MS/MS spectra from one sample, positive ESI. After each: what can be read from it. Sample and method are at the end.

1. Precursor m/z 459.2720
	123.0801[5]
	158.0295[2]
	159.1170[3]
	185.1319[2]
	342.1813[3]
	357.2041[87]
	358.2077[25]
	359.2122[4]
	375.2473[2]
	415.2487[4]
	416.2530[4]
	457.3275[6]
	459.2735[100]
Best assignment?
Likely formula C25H40O6 ([M+Na]+, ion C25H40NaO6+). It comes off at 5.2 min.
Peak assignments: 459.2735 precursor; 357.2041 C20H30NaO4+; 123.0801 C8H11O+
Ranked candidates for C25H40O6 [M+Na]+: Compactin acid ethyl ester, CCOC(=O)CC(O)CC(O)CCC1C(C)C=CC2=CCCC(OC(=O)C(C)CC)C21: 21%; other: 79%

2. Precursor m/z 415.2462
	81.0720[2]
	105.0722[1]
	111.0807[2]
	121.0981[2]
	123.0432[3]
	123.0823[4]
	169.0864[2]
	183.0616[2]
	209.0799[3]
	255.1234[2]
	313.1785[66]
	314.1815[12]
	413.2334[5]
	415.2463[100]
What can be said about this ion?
Ion formula probably C23H36NaO5+. This scan alone may not settle the call. It comes off at 5.2 min.
Peak assignments: 415.2463 precursor; 313.1785 C18H26NaO3+; 209.0799 C9H14NaO4+

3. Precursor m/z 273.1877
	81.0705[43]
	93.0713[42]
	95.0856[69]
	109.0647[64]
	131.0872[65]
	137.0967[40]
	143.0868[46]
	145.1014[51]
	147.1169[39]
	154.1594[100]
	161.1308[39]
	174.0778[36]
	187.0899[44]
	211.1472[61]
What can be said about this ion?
Fragments with one fitting formula: 95.0856 C7H11+, 81.0705 C6H9+. It comes off at 5.3 min.

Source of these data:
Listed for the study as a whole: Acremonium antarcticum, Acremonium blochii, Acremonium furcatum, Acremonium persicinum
MS platform: impact HD
Preparation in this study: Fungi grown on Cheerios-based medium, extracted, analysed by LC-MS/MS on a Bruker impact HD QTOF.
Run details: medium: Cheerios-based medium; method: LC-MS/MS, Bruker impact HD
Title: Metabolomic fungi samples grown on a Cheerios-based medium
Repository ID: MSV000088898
